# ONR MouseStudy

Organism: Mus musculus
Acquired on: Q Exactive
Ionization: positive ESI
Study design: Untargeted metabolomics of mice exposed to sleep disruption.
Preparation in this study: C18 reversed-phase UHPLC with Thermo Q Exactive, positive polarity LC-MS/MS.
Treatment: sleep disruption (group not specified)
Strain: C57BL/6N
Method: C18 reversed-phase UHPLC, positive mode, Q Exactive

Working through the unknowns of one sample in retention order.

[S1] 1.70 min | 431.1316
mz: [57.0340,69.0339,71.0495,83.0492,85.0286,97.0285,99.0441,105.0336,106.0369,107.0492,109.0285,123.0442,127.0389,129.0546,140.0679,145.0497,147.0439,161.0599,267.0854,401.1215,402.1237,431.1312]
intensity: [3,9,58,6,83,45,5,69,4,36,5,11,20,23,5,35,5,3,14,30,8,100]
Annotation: Neutral losses: CH2O to 401.1215. Ion C20H24NaO9+, likely [M+Na]+ of C20H24O9; structure open. This scan alone may not settle the call. Confidence 0.76.
Candidates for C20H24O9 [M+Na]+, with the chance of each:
  COc1cc(C(=O)C(CO)Oc2ccc(C(O)C(O)CO)cc2OC)ccc1O (in silico) (0.12)
  none of these (0.88)

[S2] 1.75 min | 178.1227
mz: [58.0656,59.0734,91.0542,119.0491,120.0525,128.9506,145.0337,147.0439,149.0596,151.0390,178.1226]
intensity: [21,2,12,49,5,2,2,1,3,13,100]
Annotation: Neutral losses: C3H9N to 119.0491. Composition C11H16NO+; not identified further. This scan alone may not settle the call. Confidence 0.98.
Candidates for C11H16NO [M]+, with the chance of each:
  (3-formylphenyl)methyl-trimethylazanium, C[N+](C)(C)Cc1cccc(C=O)c1 (0.07)
  (2-formylphenyl)methyl-trimethylazanium, C[N+](C)(C)Cc1ccccc1C=O (0.04)
  none of these (0.89)

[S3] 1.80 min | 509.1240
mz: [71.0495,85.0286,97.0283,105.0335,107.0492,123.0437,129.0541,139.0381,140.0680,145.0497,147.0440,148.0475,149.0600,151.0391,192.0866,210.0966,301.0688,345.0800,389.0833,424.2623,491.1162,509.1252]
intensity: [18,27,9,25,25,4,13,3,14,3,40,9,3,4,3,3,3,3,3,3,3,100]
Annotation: Small ions: 85.0286 C4H5O2+, 71.0495 C4H7O+. Candidate ion formulas, none certain: C18H25N2O15+ (score 0.60, explains 91%). If right, neutral C18H24N2O15, [M+H]+. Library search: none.

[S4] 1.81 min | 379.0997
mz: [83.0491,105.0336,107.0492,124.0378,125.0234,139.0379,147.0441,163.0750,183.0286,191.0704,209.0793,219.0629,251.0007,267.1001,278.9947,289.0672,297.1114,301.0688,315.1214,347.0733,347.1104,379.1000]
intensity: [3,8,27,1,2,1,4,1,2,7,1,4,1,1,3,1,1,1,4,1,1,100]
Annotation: Ion C16H20NaO9+, likely [M+Na]+ of C16H20O9; structure open. This scan alone may not settle the call. Confidence 0.74.
Candidates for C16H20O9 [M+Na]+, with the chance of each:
  COc1cc(C=CC(=O)O)ccc1OC1OC(CO)C(O)C(O)C1O (0.18)
  C=CC1C=C2CC(OC3OC(CO)C(O)C(O)C3O)OC=C2C(=O)O1 (0.05)
  COc1ccc(C=CC(=O)O)c(OC2OC(CO)C(O)C(O)C2O)c1 (0.04)
  none of these (0.73)

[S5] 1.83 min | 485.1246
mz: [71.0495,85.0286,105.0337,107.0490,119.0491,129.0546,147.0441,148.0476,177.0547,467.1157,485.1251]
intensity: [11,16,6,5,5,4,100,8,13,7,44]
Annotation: Ion C19H26NaO13+, likely [M+Na]+ of C19H26O13; structure open. This ion alone may not settle the call. Confidence 0.86.

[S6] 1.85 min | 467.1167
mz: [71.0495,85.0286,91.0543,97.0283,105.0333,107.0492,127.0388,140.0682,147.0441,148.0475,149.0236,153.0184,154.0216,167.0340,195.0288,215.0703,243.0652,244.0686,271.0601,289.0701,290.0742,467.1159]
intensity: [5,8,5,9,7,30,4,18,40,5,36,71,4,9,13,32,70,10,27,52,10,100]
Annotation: Best ion formula, uncertain: C21H23O12+. Confidence 0.78.

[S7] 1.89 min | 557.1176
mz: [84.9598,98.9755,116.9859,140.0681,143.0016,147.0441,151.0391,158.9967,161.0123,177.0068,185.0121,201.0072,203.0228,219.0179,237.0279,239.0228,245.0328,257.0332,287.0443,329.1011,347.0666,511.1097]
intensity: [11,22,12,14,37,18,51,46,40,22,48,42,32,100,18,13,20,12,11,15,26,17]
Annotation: Candidate ion formulas, none certain: C20H31O14P2+ (score 0.21, explains 96%). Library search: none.

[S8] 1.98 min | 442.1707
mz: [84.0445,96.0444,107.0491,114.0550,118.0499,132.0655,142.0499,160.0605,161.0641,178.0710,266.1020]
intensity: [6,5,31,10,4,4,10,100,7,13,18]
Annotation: Small ions: 142.0499 C6H8NO3+, 114.0550 C5H8NO2+, 84.0445 C4H6NO+. No formula scored well. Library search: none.

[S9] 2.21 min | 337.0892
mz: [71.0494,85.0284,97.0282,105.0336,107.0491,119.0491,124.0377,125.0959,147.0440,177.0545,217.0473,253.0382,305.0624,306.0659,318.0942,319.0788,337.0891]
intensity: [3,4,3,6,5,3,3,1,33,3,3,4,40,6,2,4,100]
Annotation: Neutral losses: CH4O to 305.0624. Small ions: 85.0284 C4H5O2+. Candidate ion formulas, none certain: C14H18NaO8+ (score 0.47, explains 81%); C11H22KO9+ (score 0.11, explains 81%); C11H17N2O10+ (score 0.09, explains 79%). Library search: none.

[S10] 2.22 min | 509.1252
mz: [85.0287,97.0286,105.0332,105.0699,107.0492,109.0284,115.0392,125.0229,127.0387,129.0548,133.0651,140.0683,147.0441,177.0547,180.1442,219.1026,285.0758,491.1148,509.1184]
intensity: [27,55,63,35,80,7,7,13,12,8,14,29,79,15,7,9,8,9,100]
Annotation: Neutral losses: H2O to 491.1148. Small ions: 115.0392 C5H7O3+, 105.0699 C8H9+, 85.0287 C4H5O2+. No formula scored well. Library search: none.

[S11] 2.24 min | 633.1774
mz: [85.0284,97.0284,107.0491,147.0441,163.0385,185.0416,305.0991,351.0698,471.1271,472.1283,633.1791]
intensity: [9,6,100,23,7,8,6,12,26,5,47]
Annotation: Neutral losses: C6H10O5 to 471.1271. Best ion formula, uncertain: C28H34NaO15+. Confidence 0.84.

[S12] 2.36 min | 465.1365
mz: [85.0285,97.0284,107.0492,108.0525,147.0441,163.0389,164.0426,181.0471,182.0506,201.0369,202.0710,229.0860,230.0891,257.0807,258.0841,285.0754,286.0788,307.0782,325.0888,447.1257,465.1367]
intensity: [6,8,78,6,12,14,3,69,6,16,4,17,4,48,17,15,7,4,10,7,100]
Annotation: Neutral losses: C6H12O6 to 285.0754. Small ions: 85.0285 C4H5O2+. Candidate ion formulas, none certain: C18H29N2O8S2+ (score 0.11, explains 100%). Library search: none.

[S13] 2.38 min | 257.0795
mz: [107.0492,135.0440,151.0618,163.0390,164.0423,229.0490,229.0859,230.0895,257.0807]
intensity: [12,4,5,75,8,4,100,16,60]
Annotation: Neutral losses: CO to 229.0859. Main product ions: 229.0859 C14H13O3+, 163.0390 C9H7O3+, 107.0492 C7H7O+. Ion C15H13O4+, likely [M+H]+ of C15H12O4; structure open. Confidence 0.71.

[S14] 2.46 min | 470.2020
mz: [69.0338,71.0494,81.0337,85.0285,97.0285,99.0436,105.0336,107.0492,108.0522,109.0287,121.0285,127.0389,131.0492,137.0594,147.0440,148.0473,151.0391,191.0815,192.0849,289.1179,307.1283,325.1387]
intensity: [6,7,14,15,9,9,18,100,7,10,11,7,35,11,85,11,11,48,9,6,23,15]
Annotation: Main product ions: 151.0391 C8H7O3+, 131.0492 C9H7O+, 107.0492 C7H7O+, 105.0336 C7H5O+, 85.0285 C4H5O2+, 81.0337 C5H5O+. Best ion formula, uncertain: C22H32NO10+. Confidence 0.63.

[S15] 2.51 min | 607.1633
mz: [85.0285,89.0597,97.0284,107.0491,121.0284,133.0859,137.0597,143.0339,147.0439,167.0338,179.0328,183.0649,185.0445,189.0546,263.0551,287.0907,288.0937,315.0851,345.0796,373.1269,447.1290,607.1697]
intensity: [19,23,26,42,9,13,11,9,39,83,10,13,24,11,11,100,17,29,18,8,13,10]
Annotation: Peaks explained: 287.0907 C16H15O5+, 167.0338 C8H7O4+, 107.0491 C7H7O+. Best ion formula, uncertain: C28H31O15+. Confidence 0.80.

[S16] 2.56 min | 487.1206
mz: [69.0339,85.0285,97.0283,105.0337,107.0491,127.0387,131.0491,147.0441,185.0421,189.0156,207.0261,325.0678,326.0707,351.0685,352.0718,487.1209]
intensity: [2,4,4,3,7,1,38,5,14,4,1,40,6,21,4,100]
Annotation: Neutral losses: C6H10O5 to 325.0678. Tentatively COc1cc(OC2OC(CO)C(O)C(O)C2O)c2c(c1)OC(c1ccc(O)cc1)C(O)C2=O or a related isomer (C22H24O11, [M+Na]+). Likely class: Flavonoids. Confidence 0.50.

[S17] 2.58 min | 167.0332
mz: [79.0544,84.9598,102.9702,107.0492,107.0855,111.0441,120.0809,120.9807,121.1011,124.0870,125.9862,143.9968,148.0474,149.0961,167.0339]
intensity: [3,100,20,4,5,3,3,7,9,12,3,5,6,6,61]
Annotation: Likely calcium adduct ion: CaC3H10N3ONa+. Confidence 0.67.

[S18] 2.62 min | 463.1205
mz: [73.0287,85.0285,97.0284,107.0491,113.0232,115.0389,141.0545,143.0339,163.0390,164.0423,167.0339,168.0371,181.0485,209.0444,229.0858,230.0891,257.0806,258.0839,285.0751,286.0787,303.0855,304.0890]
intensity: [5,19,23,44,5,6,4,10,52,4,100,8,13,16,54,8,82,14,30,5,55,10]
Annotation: Best ion formula, uncertain: C22H23O11+. This scan alone may not settle the call. Confidence 0.58.

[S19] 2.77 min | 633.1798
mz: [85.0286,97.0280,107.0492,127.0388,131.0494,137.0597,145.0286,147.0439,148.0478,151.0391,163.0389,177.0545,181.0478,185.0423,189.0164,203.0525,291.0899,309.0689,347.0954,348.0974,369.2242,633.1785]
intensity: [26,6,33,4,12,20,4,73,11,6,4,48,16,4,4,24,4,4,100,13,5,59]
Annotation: Peaks explained: 203.0525 C6H12NaO6+, 177.0545 C10H9O3+, 107.0492 C7H7O+, 85.0286 C4H5O2+. Best ion formula, uncertain: C28H34NaO15+. Confidence 0.89.

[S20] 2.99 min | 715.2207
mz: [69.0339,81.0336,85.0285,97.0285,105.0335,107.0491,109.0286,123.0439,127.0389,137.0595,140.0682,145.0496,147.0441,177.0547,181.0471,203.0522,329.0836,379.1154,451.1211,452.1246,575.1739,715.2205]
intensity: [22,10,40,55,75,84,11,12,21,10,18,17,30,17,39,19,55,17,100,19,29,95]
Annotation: Small ions: 85.0285 C4H5O2+, 69.0339 C4H5O+. No formula scored well. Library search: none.

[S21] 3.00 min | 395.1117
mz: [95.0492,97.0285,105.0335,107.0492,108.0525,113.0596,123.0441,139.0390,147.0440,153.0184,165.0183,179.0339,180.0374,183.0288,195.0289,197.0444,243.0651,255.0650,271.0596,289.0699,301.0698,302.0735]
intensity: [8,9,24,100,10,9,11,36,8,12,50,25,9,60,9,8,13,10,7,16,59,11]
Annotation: Peaks explained: 301.0698 C16H13O6+, 183.0288 C8H7O5+, 165.0183 C8H5O4+, 107.0492 C7H7O+. Ion C22H19O7+, likely [M+H]+ of C22H18O7; structure open. Likely class: Diarylheptanoids. Confidence 0.97.
Candidates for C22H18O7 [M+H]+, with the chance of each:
  O=C1c2c(O)cc(O)c(Cc3ccccc3O)c2OC(c2ccc(O)cc2)C1O (in silico) (0.11)
  Gericudranin E, O=C1c2c(cc(O)c(Cc3ccc(O)cc3)c2O)OC(c2ccc(O)cc2)C1O (0.04)
  O=C1c2c(cc(O)c(Cc3ccccc3O)c2O)OC(c2ccc(O)cc2)C1O (in silico) (0.03)
  none of these (0.82)

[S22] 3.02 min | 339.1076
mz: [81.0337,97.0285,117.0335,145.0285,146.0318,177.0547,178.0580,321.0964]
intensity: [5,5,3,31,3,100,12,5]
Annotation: Neutral losses: C6H10O5 to 177.0547. Peaks explained: 177.0547 C10H9O3+, 145.0285 C9H5O2+. Tentatively HY-N2723, COc1cc(C=CC(=O)OCC2OC(O)C(O)C(O)C2O)ccc1O or a related isomer (C16H20O9, [M+H-H2O]+). Likely class: Cinnamic acids and derivatives. Confidence 0.51.
Candidates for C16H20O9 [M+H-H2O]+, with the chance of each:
  HY-N2723, COc1cc(C=CC(=O)OCC2OC(O)C(O)C(O)C2O)ccc1O (0.19)
  Feruloyl Hexoside, COc1cc(C=CC(=O)OC2OC(CO)C(O)C(O)C2O)ccc1O (0.14)
  none of these (0.67)
